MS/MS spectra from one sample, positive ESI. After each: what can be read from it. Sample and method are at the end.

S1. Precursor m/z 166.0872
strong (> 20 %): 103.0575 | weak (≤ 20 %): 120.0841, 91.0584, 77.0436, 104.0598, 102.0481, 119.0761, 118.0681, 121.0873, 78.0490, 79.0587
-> Tentative composition C9H12NO2+. Much of the strong signal is not assigned to this ion. Retention time: 29 s.

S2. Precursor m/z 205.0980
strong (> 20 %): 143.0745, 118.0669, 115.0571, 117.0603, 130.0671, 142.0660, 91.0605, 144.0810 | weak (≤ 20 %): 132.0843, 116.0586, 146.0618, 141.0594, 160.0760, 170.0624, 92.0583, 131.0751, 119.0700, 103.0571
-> Ion C11H13N2O2+, likely [M+H]+ of C11H12N2O2; structure open. Much of the strong signal is not assigned to this ion. Retention time: 38 s.

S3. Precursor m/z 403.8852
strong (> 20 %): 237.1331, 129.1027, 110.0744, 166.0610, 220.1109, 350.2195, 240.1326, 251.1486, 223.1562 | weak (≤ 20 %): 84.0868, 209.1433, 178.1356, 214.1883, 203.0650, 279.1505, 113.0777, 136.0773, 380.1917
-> No formula scored well. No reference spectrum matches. Retention time: 173 s.

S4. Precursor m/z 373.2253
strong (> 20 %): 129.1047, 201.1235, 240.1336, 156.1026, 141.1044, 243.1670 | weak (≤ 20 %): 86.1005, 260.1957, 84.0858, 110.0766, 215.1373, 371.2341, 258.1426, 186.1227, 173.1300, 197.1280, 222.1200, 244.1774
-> Fragments with one fitting formula: 156.1026 C8H14NO2+. No formula scored well. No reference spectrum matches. Retention time: 174 s.

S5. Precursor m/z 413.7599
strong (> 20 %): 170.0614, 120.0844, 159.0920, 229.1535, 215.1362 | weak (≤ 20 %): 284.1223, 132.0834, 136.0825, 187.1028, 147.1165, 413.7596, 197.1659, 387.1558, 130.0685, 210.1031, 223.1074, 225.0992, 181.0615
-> Fragments with one fitting formula: 147.1165 C11H15+. No formula scored well. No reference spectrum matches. Retention time: 176 s.

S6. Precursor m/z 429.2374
strong (> 20 %): 201.1226 [C9H17N2O3+], 129.1039, 102.0572, 147.1139 [C6H15N2O2+], 120.0817 [C8H10N+], 110.0736, 334.1522, 187.0927, 189.0883 | weak (≤ 20 %): 225.0995, 229.1531 [C11H21N2O3+], 240.1333 [C11H18N3O3+], 379.1884, 229.1204, 235.1202, 84.0878, 267.1100, 239.1022 [C11H15N2O4+]
-> Tentative composition C19H33N4O7+. A better scan would help confirm this. Retention time: 182 s.

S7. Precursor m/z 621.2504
strong (> 20 %): 342.1287 [C14H20N3O7+], 185.0954 [C13H13O+], 129.1046, 457.1534, 540.0229, 481.1793 [C22H29N2O10+], 324.1153, 201.1216, 230.0783, 227.0985 [C5H15N4O6+], 506.1862 [C22H28N5O9+], 84.0833, 185.1660 [C10H21N2O+], 215.1373 [C10H19N2O3+], 602.3765, 226.0801, 227.0692 [C14H11O3+], 539.9643
-> Tentative composition C27H37N6O11+. A better scan would help confirm this. Retention time: 183 s.
Structure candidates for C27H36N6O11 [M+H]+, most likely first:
  NC(=O)CC(NC(=O)C(CCC(=O)O)NC(=O)C1CCCN1C(=O)C(N)CC(=O)O)C(=O)NC(Cc1ccccc1)C(=O)O 0.38
  not listed 0.62

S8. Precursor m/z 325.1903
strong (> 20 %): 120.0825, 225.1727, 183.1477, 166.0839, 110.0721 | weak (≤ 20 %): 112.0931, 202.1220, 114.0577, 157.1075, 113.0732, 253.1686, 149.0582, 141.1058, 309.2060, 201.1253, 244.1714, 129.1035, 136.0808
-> Tentative composition C20H25N2O2+. Much of the strong signal is not assigned to this ion. Retention time: 188 s.

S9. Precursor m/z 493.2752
strong (> 20 %): 202.0829, 263.1376 [C14H19N2O3+], 136.0769, 295.1638 [C15H23N2O4+], 110.0743, 320.1248, 166.0862 [C9H12NO2+], 156.0784 | weak (≤ 20 %): 86.1012, 493.2757 [C23H37N6O6+ precursor], 476.2505 [C23H34N5O6+ (loss of NH3)], 264.1423, 129.1035, 185.0558, 365.1385, 215.1368, 187.1067 [C8H15N2O3+], 143.0863 [C11H11+]
-> Tentative composition C23H37N6O6+. This ion alone may not settle the call. Retention time: 189 s.

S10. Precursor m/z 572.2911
strong (> 20 %): 229.1542 [C11H21N2O3+] | weak (≤ 20 %): 245.0762 [C9H13N2O6+], 230.1572, 129.1045, 217.0810 [C8H13N2O5+], 278.1131 [C13H16N3O4+], 186.1270 [C13H16N+], 225.1255, 187.1436 [C9H19N2O2+], 120.0828, 91.0577, 508.2757 [C24H38N5O7+ (loss of CH2O2 + H2O)], 140.0750, 202.0907, 215.1402 [C10H19N2O3+], 246.0832, 136.0762 [C8H10NO+], 344.1284 [C10H22N3O10+]
-> Ion C25H42N5O10+, likely [M+H]+ of C25H41N5O10; structure open. A better scan would help confirm this. Retention time: 196 s.

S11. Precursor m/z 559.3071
strong (> 20 %): 201.1246 [C9H17N2O3+], 229.1159, 197.1292 [C10H17N2O2+] | weak (≤ 20 %): 313.1847, 357.1766 [C15H25N4O6+], 200.1390 [C9H18N3O2+], 229.1517, 214.1540 [C10H20N3O2+], 228.1369 [C15H18NO+], 230.1157, 101.0747, 184.0956 [C9H14NO3+], 215.1405, 132.1037, 331.1980, 200.1024 [C8H14N3O3+], 436.1877, 246.1423
-> Tentative composition C24H43N6O9+. A better scan would help confirm this. Retention time: 197 s.

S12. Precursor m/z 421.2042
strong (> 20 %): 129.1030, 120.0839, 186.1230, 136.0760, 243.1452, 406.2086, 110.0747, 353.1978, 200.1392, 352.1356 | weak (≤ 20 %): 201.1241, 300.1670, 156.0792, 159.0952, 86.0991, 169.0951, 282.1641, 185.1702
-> Fragments with one fitting formula: 129.1030 C6H13N2O+. No formula scored well. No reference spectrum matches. Retention time: 198 s.

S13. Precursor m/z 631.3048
strong (> 20 %): 631.3024 [C28H44N6NaO9+ precursor] | weak (≤ 20 %): 136.0777, 350.1679, 185.1627, 121.0875, 501.2201, 329.1483, 186.1304 [C5H17N5NaO+], 518.2620, 617.3284, 548.7551, 371.1920, 535.2366, 298.1508, 166.0878, 428.2239, 629.3455, 272.1685
-> Ion C28H44N6NaO9+, likely [M+Na]+ of C28H44N6O9; structure open. This ion alone may not settle the call. Retention time: 200 s.

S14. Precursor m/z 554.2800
strong (> 20 %): 173.1284 [C8H17N2O2+], 267.1325 [C13H19N2O4+], 270.1418, 166.0890, 318.1447 [C16H20N3O4+], 201.1212, 120.0850, 161.0937, 288.1534 [C12H22N3O5+], 189.0892 | weak (≤ 20 %): 136.0768 [C8H10NO+], 129.1047, 336.1550 [C16H22N3O5+], 110.0744, 240.1357, 371.1946, 86.1002, 166.0602 [C7H8N3O2+]
-> Tentative composition C25H40N5O9+. Retention time: 204 s.
Structure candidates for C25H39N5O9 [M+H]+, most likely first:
  CC(C)C(NC(=O)C(NC(=O)C(N)CO)C(C)O)C(=O)NC(C(=O)NC(Cc1ccccc1)C(=O)O)C(C)O (in silico) 0.05
  CC(C)CC(NC(=O)C(CO)NC(=O)C(N)Cc1ccccc1)C(=O)NC(CO)C(=O)NC(C(=O)O)C(C)O 0.04
  CCC(C)C(NC(=O)C(N)CO)C(=O)NC(C(=O)NC(CO)C(=O)NC(Cc1ccccc1)C(=O)O)C(C)O (in silico) 0.03
  not listed 0.88

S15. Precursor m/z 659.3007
strong (> 20 %): 202.0824 [C7H12N3O4+], 365.1433, 136.0770 | weak (≤ 20 %): 249.1598 [C14H21N2O2+], 174.0877 [C6H12N3O3+], 320.1282, 286.1716 [C8H24N5O6+], 337.1414, 185.0555, 277.1170, 215.1392 [C10H19N2O3+], 348.1165, 277.1538 [C15H21N2O3+], 137.0779, 157.0601 [C6H9N2O3+], 366.1410, 115.0525 [C9H7+], 295.1718
-> Ion C31H43N6O10+, likely [M+H]+ of C31H42N6O10; structure open. Retention time: 204 s.
Structure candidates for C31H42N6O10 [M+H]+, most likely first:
  CC(C)CC(NC(=O)C(Cc1ccc(O)cc1)NC(=O)C(CC(N)=O)NC(=O)C(N)CO)C(=O)NC(Cc1ccc(O)cc1)C(=O)O (in silico) 0.11
  not listed 0.89

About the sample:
Sample origin: Homo sapiens
Acquired on: maXis
Run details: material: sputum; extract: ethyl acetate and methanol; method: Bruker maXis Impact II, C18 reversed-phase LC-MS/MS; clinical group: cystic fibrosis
Title: Longitudinal CF Sputum Samples
Accession: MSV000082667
